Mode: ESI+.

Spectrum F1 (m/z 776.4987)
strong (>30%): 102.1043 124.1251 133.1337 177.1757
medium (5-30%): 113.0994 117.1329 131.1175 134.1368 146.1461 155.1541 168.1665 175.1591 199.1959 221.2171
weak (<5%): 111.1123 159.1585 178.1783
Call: By mass alone: 155.1541 C9H19N2+, 133.1337 C6H17N2O+. Formula: undetermined. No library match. It comes off at 371 s.

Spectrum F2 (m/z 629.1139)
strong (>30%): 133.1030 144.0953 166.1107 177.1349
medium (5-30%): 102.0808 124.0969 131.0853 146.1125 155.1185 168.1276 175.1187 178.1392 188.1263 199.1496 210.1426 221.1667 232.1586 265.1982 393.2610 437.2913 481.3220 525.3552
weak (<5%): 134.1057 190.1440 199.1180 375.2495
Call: By mass alone: 155.1185 C8H15N2O+, 131.0853 C10H11+. Formula: undetermined. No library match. It comes off at 336 s.

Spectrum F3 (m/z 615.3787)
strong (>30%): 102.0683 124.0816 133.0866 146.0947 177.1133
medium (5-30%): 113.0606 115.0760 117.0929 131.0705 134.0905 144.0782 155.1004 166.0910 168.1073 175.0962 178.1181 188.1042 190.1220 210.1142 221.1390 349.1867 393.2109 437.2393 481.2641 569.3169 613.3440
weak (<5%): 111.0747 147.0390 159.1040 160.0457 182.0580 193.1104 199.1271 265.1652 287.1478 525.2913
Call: By mass alone: 115.0760 C6H11O2+, 113.0606 C6H9O2+. Formula: undetermined. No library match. It comes off at 357 s.

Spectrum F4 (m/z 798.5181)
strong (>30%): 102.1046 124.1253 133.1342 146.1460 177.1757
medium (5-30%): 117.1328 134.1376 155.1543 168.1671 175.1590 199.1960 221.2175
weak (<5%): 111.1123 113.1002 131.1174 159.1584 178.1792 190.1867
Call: By mass alone: 155.1543 C9H19N2+, 133.1342 C6H17N2O+. Formula: undetermined. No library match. It comes off at 372 s.

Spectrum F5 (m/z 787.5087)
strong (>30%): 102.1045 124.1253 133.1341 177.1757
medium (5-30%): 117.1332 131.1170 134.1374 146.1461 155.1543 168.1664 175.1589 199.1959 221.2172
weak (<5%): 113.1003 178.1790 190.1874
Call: By mass alone: 155.1543 C9H19N2+, 133.1341 C6H17N2O+. Formula: undetermined. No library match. It comes off at 371 s.

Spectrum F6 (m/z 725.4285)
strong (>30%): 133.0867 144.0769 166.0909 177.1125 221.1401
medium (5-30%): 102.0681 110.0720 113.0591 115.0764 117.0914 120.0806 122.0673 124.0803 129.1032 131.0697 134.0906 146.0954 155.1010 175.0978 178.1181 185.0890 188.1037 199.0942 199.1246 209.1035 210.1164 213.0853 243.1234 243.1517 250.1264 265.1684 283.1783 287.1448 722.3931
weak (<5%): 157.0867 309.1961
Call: By mass alone: 120.0806 C8H10N+, 117.0914 C6H13O2+. Formula: undetermined. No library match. It comes off at 317 s.

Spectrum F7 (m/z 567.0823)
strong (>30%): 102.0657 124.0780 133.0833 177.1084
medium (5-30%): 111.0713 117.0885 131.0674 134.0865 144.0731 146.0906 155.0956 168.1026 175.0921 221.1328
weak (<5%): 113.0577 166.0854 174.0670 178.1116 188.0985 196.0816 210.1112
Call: By mass alone: 168.1026 C9H14NO2+, 146.0906 C5H12N3O2+. Formula: undetermined. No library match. It comes off at 351 s.

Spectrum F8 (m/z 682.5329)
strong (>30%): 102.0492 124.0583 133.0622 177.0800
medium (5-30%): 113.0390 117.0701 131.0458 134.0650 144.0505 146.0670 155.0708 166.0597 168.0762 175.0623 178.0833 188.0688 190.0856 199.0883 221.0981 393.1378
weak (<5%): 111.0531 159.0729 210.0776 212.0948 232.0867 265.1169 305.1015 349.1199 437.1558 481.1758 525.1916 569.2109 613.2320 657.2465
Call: By mass alone: 117.0701 C9H9+, 113.0390 C9H5+. Formula: undetermined. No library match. It comes off at 363 s.

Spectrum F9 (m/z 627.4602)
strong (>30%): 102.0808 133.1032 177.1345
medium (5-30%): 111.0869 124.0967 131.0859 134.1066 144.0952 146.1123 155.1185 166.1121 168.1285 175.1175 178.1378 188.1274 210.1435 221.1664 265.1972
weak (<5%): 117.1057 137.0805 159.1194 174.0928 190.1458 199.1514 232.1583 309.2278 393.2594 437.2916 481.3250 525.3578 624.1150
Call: By mass alone: 155.1185 C8H15N2O+, 131.0859 C10H11+. Formula: undetermined. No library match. It comes off at 336 s.

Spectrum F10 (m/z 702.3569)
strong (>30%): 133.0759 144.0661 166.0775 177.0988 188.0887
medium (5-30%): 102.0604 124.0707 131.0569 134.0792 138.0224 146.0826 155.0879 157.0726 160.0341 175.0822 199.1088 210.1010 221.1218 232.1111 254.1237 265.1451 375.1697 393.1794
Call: Formula: undetermined. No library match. It comes off at 344 s.

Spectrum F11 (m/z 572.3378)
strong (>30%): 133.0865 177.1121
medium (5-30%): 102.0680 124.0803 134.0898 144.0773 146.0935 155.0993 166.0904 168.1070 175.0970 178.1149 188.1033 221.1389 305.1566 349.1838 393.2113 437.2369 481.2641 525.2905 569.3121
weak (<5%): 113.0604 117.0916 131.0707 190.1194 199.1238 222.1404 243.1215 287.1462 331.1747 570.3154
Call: [M+H]+ of C24H49N3O12; best candidate, uncertain: [N-]=[N+]=NCCOCCOCCOCCOCCOCCOCCOCCOCCOCCOCCOCCO. This scan alone may not settle the call. It comes off at 330 s.
Peak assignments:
481.2641: C22H41O11+ (C2H9N3O lost)
437.2369: C20H37O10+
393.2113: C18H33O9+
349.1838: C16H29O8+
221.1389: C10H21O5+
199.1238: C13H15N2+
188.1033: C7H14N3O3+
177.1121: C8H17O4+
175.0970: C8H15O4+
133.0865: C6H13O3+
Chance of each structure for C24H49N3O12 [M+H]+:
[N-]=[N+]=NCCOCCOCCOCCOCCOCCOCCOCCOCCOCCOCCOCCO 0.68
other 0.32

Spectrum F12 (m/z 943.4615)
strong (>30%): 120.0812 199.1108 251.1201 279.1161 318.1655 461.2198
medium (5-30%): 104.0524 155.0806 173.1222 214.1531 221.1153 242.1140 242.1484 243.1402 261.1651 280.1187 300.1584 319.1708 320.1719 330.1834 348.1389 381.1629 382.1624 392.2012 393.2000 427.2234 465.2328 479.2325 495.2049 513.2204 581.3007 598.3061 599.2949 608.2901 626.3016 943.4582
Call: Ion formula probably C45H67N8O12S+. It comes off at 316 s.
Peak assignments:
943.4582: precursor
242.1484: C11H20N3O3+
214.1531: C10H20N3O2+
199.1108: C14H15O+
155.0806: C7H11N2O2+
120.0812: C8H10N+
104.0524: C4H10NS+

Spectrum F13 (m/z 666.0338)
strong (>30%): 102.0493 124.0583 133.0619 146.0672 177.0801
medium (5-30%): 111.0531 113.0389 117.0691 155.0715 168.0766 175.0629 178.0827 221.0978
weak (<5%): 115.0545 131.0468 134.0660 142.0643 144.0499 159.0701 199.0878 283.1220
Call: By mass alone: 117.0691 C9H9+, 113.0389 C9H5+. Formula: undetermined. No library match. It comes off at 363 s.

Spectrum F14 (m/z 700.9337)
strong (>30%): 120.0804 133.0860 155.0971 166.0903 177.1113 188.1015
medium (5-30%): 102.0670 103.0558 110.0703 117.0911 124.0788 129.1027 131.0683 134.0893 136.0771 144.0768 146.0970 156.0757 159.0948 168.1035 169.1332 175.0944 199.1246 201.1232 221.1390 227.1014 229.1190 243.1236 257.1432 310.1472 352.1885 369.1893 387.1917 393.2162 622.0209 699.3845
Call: By mass alone: 146.0970 C10H12N+, 129.1027 C6H13N2O+, 120.0804 C8H10N+. Commonly read as 120.0804 (phenylalanine immonium), though other structures fit. Formula: undetermined. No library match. It comes off at 316 s.

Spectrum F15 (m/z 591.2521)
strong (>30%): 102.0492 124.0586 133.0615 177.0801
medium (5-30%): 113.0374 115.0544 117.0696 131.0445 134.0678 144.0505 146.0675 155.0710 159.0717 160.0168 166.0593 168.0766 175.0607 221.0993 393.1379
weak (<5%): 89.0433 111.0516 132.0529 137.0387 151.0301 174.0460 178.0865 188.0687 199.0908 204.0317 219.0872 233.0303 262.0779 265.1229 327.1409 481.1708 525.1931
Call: By mass alone: 117.0696 C9H9+, 115.0544 C9H7+. Formula: undetermined. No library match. It comes off at 390 s.

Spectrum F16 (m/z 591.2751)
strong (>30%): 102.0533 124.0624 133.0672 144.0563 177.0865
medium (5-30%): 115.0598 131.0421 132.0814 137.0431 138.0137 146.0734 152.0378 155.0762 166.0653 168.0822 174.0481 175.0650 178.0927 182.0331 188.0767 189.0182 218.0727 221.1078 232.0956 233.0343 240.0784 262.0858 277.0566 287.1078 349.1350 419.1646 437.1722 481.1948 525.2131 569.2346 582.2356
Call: By mass alone: 132.0814 C9H10N+, 102.0533 C4H8NO2+. Formula: undetermined. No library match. It comes off at 392 s.

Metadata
Organism: Homo sapiens
Mass spectrometer: maXis
Method: aqueous extract, maXis
Material: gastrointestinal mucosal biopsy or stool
Data set: Human dataset
MassIVE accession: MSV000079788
